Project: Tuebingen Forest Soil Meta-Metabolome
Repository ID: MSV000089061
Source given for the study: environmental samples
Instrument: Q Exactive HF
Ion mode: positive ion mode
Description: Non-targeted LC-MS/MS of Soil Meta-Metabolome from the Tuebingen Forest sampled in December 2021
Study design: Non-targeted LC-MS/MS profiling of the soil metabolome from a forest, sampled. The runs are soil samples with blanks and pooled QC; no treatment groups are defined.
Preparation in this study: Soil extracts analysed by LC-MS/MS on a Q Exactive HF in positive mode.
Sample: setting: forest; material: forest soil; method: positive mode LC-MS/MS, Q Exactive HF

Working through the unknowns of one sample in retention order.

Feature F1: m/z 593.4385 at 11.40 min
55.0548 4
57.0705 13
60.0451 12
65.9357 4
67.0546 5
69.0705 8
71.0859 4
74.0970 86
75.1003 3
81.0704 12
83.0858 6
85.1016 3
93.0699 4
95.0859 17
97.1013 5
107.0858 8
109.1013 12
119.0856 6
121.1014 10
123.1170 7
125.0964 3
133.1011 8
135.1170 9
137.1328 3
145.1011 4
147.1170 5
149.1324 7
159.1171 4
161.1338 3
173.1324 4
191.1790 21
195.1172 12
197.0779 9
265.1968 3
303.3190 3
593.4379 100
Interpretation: By mass alone: 149.1324 C11H17+, 119.0856 C9H11+, 109.1013 C8H13+, 107.0858 C8H11+, 97.1013 C7H13+, 95.0859 C7H11+, 93.0699 C7H9+, 83.0858 C6H11+, 71.0859 C5H11+, 67.0546 C5H7+. No confident formula. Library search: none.

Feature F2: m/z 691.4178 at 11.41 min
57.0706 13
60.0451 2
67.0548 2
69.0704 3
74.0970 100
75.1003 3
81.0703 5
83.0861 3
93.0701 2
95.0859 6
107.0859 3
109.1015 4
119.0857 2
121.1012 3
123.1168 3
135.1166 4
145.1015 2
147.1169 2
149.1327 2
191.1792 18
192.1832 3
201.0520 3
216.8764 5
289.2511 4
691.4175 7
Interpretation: By mass alone: 95.0859 C7H11+, 81.0703 C6H9+. No confident formula. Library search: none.

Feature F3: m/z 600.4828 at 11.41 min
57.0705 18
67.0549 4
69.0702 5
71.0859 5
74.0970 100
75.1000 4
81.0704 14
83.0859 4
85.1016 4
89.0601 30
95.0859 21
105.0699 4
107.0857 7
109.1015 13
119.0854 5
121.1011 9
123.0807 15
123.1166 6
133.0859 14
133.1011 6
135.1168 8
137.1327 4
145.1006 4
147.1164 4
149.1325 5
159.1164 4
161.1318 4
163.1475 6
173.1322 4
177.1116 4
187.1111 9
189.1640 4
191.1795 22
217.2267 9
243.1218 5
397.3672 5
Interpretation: By mass alone: 123.0807 C8H11O+, 119.0854 C9H11+, 109.1015 C8H13+, 107.0857 C8H11+, 95.0859 C7H11+, 89.0601 C4H9O2+, 81.0704 C6H9+, 71.0859 C5H11+. Possible markers: 89.0601 (polyethylene glycol unit). No confident formula. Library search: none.

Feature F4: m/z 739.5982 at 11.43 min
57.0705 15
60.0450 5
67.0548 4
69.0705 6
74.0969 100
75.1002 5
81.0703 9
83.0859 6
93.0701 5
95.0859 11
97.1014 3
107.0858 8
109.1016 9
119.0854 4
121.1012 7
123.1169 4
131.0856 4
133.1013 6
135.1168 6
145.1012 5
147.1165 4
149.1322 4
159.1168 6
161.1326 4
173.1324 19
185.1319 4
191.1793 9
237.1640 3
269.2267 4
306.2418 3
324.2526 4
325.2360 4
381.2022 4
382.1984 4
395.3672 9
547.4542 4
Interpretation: By mass alone: 109.1016 C8H13+, 107.0858 C8H11+, 95.0859 C7H11+, 83.0859 C6H11+, 81.0703 C6H9+. No confident formula. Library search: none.

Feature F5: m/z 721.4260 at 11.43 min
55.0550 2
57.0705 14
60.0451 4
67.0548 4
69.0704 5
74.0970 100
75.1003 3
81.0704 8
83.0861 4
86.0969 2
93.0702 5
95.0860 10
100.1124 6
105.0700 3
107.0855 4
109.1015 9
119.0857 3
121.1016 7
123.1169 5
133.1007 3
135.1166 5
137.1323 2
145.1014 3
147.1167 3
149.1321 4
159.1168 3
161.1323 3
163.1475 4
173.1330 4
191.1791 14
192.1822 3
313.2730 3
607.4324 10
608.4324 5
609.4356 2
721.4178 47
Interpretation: By mass alone: 109.1015 C8H13+, 100.1124 C6H14N+, 95.0860 C7H11+, 93.0702 C7H9+. No confident formula. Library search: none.

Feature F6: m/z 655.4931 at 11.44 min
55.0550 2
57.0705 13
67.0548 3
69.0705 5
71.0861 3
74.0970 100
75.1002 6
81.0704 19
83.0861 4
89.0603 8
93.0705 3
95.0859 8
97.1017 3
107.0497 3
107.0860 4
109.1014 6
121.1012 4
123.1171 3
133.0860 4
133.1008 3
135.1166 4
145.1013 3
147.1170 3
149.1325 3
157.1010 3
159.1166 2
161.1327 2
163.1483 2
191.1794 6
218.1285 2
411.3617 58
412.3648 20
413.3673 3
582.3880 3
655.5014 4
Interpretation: By mass alone: 109.1014 C8H13+, 95.0859 C7H11+. No confident formula. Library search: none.

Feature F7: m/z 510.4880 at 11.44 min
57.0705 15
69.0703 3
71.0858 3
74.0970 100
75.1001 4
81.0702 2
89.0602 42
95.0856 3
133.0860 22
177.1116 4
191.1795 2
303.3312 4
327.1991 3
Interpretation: Ion formula probably C32H64NO3+.
Fragment ions: m/z 57.0705 C4H9+

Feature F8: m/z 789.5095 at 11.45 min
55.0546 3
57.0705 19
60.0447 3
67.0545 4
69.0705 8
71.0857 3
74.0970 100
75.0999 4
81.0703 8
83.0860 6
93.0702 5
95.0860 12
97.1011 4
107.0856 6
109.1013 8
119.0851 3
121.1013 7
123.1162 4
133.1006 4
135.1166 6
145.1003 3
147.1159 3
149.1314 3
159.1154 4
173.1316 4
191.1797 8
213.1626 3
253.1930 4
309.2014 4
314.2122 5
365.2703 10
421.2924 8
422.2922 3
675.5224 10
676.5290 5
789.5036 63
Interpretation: By mass alone: 109.1013 C8H13+, 107.0856 C8H11+, 95.0860 C7H11+, 83.0860 C6H11+, 81.0703 C6H9+. No confident formula. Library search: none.

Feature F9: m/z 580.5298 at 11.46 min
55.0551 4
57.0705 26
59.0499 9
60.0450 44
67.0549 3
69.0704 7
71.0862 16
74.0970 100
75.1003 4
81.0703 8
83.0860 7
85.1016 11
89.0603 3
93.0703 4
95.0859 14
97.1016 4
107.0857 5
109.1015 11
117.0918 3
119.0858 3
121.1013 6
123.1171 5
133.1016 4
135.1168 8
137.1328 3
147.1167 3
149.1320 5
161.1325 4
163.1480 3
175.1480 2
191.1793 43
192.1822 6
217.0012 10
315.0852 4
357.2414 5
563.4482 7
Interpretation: By mass alone: 109.1015 C8H13+, 95.0859 C7H11+, 85.1016 C6H13+, 83.0860 C6H11+, 81.0703 C6H9+. No confident formula. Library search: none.

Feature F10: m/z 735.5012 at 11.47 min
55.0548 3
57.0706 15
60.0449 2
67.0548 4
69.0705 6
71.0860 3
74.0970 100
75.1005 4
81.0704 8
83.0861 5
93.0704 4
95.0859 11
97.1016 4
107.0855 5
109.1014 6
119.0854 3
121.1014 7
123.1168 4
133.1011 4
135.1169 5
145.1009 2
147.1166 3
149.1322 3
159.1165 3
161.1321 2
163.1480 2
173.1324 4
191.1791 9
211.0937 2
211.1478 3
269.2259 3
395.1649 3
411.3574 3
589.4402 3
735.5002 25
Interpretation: By mass alone: 109.1014 C8H13+, 107.0855 C8H11+, 95.0859 C7H11+. No confident formula. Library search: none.

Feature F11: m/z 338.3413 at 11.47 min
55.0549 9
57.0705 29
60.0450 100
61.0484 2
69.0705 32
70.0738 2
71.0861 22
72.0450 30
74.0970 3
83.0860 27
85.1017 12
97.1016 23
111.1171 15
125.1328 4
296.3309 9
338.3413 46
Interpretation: Likely formula C22H43NO ([M+H]+, ion C22H44NO+).
Structure candidates for C22H43NO [M+H]+, most likely first: N-[(E,7R,11R)-3,7,11,15-tetramethylhexadec-2-enyl]acetamide, CC(=O)NCC=C(C)CCCC(C)CCCC(C)CCCC(C)C, p=0.28; CCCCCCCCC=CCCCCCCCCCCNC(C)=O (in silico), p=0.08; none of these, p=0.64
Fragment ions: m/z 338.3413 C22H44NO+ (precursor); m/z 296.3309 C20H42N+ loss of C2H2O; m/z 125.1328 C9H17+; m/z 111.1171 C8H15+; m/z 97.1016 C7H13+; m/z 85.1017 C6H13+; m/z 83.0860 C6H11+; m/z 72.0450 C3H6NO+; m/z 71.0861 C5H11+; m/z 69.0705 C5H9+; m/z 60.0450 C2H6NO+; m/z 57.0705 C4H9+; m/z 55.0549 C4H7+

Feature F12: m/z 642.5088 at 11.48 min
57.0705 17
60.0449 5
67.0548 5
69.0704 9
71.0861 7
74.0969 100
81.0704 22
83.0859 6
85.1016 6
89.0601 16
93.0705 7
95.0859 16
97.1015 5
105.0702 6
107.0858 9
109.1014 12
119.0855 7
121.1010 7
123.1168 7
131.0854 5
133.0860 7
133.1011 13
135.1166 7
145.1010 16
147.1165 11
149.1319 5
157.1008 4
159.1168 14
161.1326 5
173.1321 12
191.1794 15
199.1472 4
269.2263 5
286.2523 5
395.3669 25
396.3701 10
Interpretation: Composition C40H68NO5+; not identified further. A better scan would help confirm this.
Fragment ions: m/z 395.3669 C29H47+; m/z 286.2523 C20H32N+; m/z 269.2263 C20H29+; m/z 199.1472 C15H19+; m/z 191.1794 C14H23+; m/z 161.1326 C12H17+; m/z 157.1008 C12H13+; m/z 149.1319 C11H17+; m/z 119.0855 C9H11+; m/z 109.1014 C8H13+; m/z 107.0858 C8H11+; m/z 105.0702 C8H9+; m/z 97.1015 C7H13+; m/z 95.0859 C7H11+; m/z 93.0705 C7H9+; m/z 85.1016 C6H13+; m/z 83.0859 C6H11+; m/z 81.0704 C6H9+; m/z 71.0861 C5H11+; m/z 69.0704 C5H9+; m/z 67.0548 C5H7+; m/z 57.0705 C4H9+

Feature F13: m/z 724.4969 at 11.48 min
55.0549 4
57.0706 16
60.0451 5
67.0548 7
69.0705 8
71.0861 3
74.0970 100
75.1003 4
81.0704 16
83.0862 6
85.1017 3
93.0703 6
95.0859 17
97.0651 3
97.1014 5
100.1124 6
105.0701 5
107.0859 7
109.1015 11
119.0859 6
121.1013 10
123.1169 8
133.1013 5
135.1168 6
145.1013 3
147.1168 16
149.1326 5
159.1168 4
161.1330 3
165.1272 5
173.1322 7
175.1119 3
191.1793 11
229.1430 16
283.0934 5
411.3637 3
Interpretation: By mass alone: 165.1272 C11H17O+, 149.1326 C11H17+, 119.0859 C9H11+, 109.1015 C8H13+, 107.0859 C8H11+, 100.1124 C6H14N+, 95.0859 C7H11+, 93.0703 C7H9+. No confident formula. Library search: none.

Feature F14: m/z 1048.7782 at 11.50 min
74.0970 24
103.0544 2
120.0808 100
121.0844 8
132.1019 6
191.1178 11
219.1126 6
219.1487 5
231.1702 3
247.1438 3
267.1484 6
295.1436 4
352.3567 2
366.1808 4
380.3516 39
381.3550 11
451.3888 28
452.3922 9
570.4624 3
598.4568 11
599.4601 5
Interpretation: By mass alone: 132.1019 C6H14NO2+, 120.0808 C8H10N+. Possible markers: 120.0808 (phenylalanine immonium). No confident formula. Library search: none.

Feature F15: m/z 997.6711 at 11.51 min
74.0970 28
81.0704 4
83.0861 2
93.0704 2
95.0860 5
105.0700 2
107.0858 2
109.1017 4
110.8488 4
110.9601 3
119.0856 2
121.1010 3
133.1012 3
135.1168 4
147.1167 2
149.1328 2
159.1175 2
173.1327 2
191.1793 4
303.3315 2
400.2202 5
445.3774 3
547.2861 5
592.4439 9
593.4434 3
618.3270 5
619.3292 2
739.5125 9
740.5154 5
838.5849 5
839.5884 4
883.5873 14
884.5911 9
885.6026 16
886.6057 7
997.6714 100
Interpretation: By mass alone: 149.1328 C11H17+, 119.0856 C9H11+, 109.1017 C8H13+, 107.0858 C8H11+, 105.0700 C8H9+, 95.0860 C7H11+. No confident formula. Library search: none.
